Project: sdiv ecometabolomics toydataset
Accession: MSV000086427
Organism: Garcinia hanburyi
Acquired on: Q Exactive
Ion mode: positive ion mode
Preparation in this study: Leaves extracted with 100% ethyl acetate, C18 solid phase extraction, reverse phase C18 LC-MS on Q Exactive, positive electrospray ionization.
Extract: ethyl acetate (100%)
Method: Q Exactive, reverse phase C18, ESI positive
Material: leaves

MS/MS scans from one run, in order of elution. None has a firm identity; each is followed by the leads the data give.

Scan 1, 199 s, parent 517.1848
strong (>30%): 243.065 [C14H11O4+] 517.185 [C30H29O8+ precursor]
medium (5-30%): 69.071 [C5H9+] 201.054 [C12H9O3+] 209.096 [C15H13O+] 213.056 [C13H9O3+] 213.091 [C14H13O2+] 217.086 [C13H13O3+] 227.106 [C15H15O2+] 229.122 [C15H17O2+] 237.091 [C16H13O2+] 239.107 [C16H15O2+] 255.100 261.076 [C14H13O5+] 350.079 [C20H14O6+•] 418.142 [C25H22O6+•] 453.168 471.178 489.191 [C29H29O7+ (CO lost)] 499.176 [C30H27O7+ (H2O lost)]
weak (<5%): 147.080 [C10H11O+] 157.065 [C11H9O+] 169.065 [C12H9O+] 173.060 [C11H9O2+] 175.076 [C11H11O2+] 185.060 [C12H9O2+] 187.075 [C12H11O2+] 211.112 [C15H15O+] 279.101 [C18H15O3+] 319.096 [C20H15O4+] 363.160 [C23H23O4+] 425.173 431.111 [C25H19O7+ (C5H10O lost)]
Best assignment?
C30H29O8+; most likely C30H28O8 as [M+H]+. No structure assigned.
Candidates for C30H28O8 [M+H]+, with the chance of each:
  C=C(C)C1Cc2c(oc3c(CC=C(C)C)c4c(c(O)c3c2=O)C=CC(C)(C)O4)C23OC12C(=O)C(O)=CC3=O, p=11%
  something else, p=89%

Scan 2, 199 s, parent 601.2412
strong (>30%): 213.091 [C14H13O2+] 229.122 [C15H17O2+] 435.143 [C25H23O7+] 463.138 [C26H23O8+] 555.237 [C34H35O7+ (CH2O2 lost)]
medium (5-30%): 105.070 [C8H9+] 107.086 [C8H11+] 109.029 [C6H5O2+] 109.101 [C8H13+] 133.101 [C10H13+] 163.039 [C9H7O3+] 173.059 [C11H9O2+] 185.060 [C12H9O2+] 185.096 [C13H13O+] 189.018 207.028 [C10H7O5+] 209.096 [C15H13O+] 211.111 [C15H15O+] 213.055 [C13H9O3+] 227.106 [C15H15O2+] 237.091 [C16H13O2+] 255.101 [C16H15O3+] 267.065 [C16H11O4+] 309.112 [C19H17O4+] 333.075 [C20H13O5+] 371.128 [C24H19O4+] 377.065 [C21H13O7+] 379.081 [C21H15O7+] 399.121 417.133 [C25H21O6+] 447.145 [C26H23O7+] 515.169 [C30H27O8+ (C5H10O lost)] 537.223 573.248 [C34H37O8+ (CO lost)] 583.231 [C35H35O8+ (H2O lost)] 601.245 [C35H37O9+ precursor]
Best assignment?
Ion formula probably C35H37O9+.

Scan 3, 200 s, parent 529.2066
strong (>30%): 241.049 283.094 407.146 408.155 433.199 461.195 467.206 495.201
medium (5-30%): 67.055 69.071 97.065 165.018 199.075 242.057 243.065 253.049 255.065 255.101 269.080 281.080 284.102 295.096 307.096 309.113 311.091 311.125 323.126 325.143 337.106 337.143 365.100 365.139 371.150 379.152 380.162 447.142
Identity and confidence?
Tentative formulas, best first: C26H34NaO10+ (100% of fragment height). Small ions: 97.065 C6H9O+, 69.071 C5H9+, 67.055 C5H7+.

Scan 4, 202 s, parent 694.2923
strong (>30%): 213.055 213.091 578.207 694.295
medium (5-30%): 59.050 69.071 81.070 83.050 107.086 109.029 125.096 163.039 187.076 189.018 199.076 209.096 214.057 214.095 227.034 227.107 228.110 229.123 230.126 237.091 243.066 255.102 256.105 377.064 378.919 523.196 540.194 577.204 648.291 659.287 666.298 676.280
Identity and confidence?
Neutral losses: CO to 666.298, CH2O2 to 648.291. Small ions: 109.029 C6H5O2+, 107.086 C8H11+, 83.050 C5H7O+, 81.070 C6H9+, 69.071 C5H9+, 59.050 C3H7O+.

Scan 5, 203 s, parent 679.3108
strong (>30%): 229.123 [C15H17O2+] 523.196 [C29H31O9+] 661.302 [C38H45O10+ (H2O lost)] 679.310 [C38H47O11+ precursor]
medium (5-30%): 107.086 [C8H11+] 109.029 [C6H5O2+] 109.102 [C8H13+] 125.096 [C8H13O+] 151.039 [C8H7O3+] 205.086 [C12H13O3+] 213.055 [C13H9O3+] 213.091 [C14H13O2+] 223.096 [C12H15O4+] 227.106 [C15H15O2+] 231.065 [C13H11O4+] 237.091 [C16H13O2+] 249.076 [C13H13O5+] 255.102 [C16H15O3+] 419.112 [C24H19O7+] 441.167 459.179 [C28H27O6+] 477.190 [C28H29O7+] 495.203 [C28H31O8+] 505.185 [C29H29O8+] 507.201 [C29H31O8+] 643.289 [C38H43O9+ (2 H2O lost)] 645.300
weak (<5%): 147.081 [C10H11O+] 199.076 [C13H11O2+] 211.112 [C15H15O+] 369.170 [C22H25O5+] 437.122 [C24H21O8+] 501.156 539.190 [C29H31O10+] 557.216 575.227 [C33H35O9+]
Annotation?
C38H47O11+; most likely C38H46O11 as [M+H]+. No structure assigned. Likely class: Benzopyrans.
Candidates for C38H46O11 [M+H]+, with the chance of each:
  CC(=CCC12OC(C)(C)C3CC(C=C4C(=O)c5c(O)c6c(c(CC(O)C(C)(C)O)c5OC431)OC(C)(CC=CC(C)(C)O)C=C6)C2=O)OC=O, p=19%
  something else, p=81%

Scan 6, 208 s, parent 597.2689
strong (>30%): 69.071 [C5H9+] 351.087 [C20H15O6+] 363.086 [C21H15O6+] 423.144 [C24H23O7+] 435.143 [C25H23O7+] 477.192 [C28H29O7+] 503.207 [C30H31O7+ (C3H10O3 lost)] 509.214 511.197 [C28H31O9+ (C5H10O lost)] 561.248 [C33H37O8+ (2 H2O lost)] 579.259 [C33H39O9+ (H2O lost)]
medium (5-30%): 67.055 [C5H7+] 85.065 [C5H9O+] 95.050 [C6H7O+] 123.081 [C8H11O+] 207.029 [C10H7O5+] 213.128 [C15H17O+] 231.064 [C13H11O4+] 243.065 [C14H11O4+] 265.050 [C16H9O4+] 284.031 [C15H8O6+•] 285.039 [C15H9O6+] 297.039 [C16H9O6+] 307.097 [C19H15O4+] 325.106 [C19H17O5+] 335.093 [C20H15O5+] 339.086 [C19H15O6+] 356.088 379.155 [C23H23O5+] 405.133 [C24H21O6+] 407.147 419.147 491.206 [C29H31O7+] 545.252 563.260 597.263
Which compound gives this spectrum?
C33H41O10+; most likely C33H40O10 as [M+H]+. No structure assigned.

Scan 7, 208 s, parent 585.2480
strong (>30%): 419.148 [C25H23O6+] 447.143 [C26H23O7+] 539.242 [C34H35O6+ (CH2O2 lost)]
medium (5-30%): 83.050 [C5H7O+] 105.070 [C8H9+] 107.086 [C8H11+] 109.029 [C6H5O2+] 109.102 [C8H13+] 133.101 [C10H13+] 147.080 [C10H11O+] 189.018 207.028 [C10H7O5+] 211.112 [C15H15O+] 213.127 [C15H17O+] 215.070 [C13H11O3+] 229.121 239.107 [C16H15O2+] 257.118 [C16H17O3+] 309.112 [C19H17O4+] 383.128 [C25H19O4+] 401.138 [C25H21O5+] 501.190 [C30H29O7+ (C5H8O lost)] 529.183 557.252 [C34H37O7+ (CO lost)] 567.237 [C35H35O7+ (H2O lost)] 585.250 [C35H37O8+ precursor]
What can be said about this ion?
Ion formula probably C35H37O8+.

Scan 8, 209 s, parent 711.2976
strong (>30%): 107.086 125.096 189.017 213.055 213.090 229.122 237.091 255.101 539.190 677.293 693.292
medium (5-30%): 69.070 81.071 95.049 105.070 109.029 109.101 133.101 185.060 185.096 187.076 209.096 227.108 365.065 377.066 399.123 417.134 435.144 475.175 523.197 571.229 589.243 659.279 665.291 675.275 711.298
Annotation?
Tentative formulas, best first: C36H48NaO13+ (100% of fragment height). Neutral losses: CH2O2 to 665.291. Small ions: 133.101 C10H13+, 109.101 C8H13+, 109.029 C6H5O2+, 107.086 C8H11+, 105.070 C8H9+, 95.049 C6H7O+, 81.071 C6H9+, 69.070 C5H9+.
